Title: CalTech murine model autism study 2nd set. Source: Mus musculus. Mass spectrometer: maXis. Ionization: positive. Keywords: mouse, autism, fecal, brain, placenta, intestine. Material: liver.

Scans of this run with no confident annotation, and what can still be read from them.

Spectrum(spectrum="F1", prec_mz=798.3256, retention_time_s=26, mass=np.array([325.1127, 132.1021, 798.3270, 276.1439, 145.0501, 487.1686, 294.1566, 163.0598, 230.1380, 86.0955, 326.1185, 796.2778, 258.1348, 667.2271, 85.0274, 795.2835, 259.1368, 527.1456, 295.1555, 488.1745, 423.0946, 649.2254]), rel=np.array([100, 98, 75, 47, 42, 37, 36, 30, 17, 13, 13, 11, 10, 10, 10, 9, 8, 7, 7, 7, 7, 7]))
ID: Small ions: 86.0955 C5H12N+.

Spectrum(spectrum="F2", prec_mz=775.2131, retention_time_s=50, mass=np.array([775.2118, 177.0324, 550.1278, 137.0460, 274.0924, 421.0874, 231.0430, 238.0733, 235.0248, 185.0393, 355.0755, 484.1129, 269.0907, 757.2061, 306.0749, 179.0533, 518.1315, 245.0557, 194.0822, 475.0983, 243.0446, 647.1770]), rel=np.array([100, 30, 24, 22, 20, 17, 17, 13, 12, 12, 11, 10, 10, 9, 8, 8, 7, 7, 7, 6, 6, 6]), annotation=["C26H43N6O17S2+ (precursor)", "", "", "", "", "", "", "", "", "", "", "", "", "C26H41N6O16S2+", "", "", "", "", "C10H12NO3+", "", "", ""])
ID: Ion formula probably C26H43N6O17S2+.
Candidates for C26H42N6O17S2 [M+H]+, with the chance of each: NC(CCC(=O)NC(CSSCC(NC(=O)CCC(NCC(=O)C(O)C(O)C(O)CO)C(=O)O)C(=O)NCC(=O)O)C(=O)NCC(=O)O)C(=O)O (in silico) (0.17); none of these (0.83)

Spectrum(spectrum="F3", prec_mz=820.2713, retention_time_s=63, mass=np.array([152.0575, 325.1114, 284.0972, 163.0598, 224.0367, 145.0497, 137.0449, 556.1403, 85.0286, 166.0865, 326.1166, 649.2126, 556.6476, 811.2643, 487.6685, 269.0868, 311.0370, 487.1541, 146.0546, 649.2526, 290.0540, 537.1615]), rel=np.array([100, 79, 70, 61, 56, 56, 44, 34, 26, 25, 24, 24, 22, 22, 19, 18, 17, 14, 14, 14, 13, 12]), annotation=["", "C22H15NO2+•", "C9H18NO9+", "C6H11O5+", "", "C6H9O4+", "C4H9O5+", "C16H30NO20+", "C4H5O2+", "C9H12NO2+", "", "C23H39NO20+•", "", "", "", "C9H17O9+", "", "C14H31O18+", "", "C25H45O19+", "", ""])
ID: Ion formula probably C31H50NO24+.
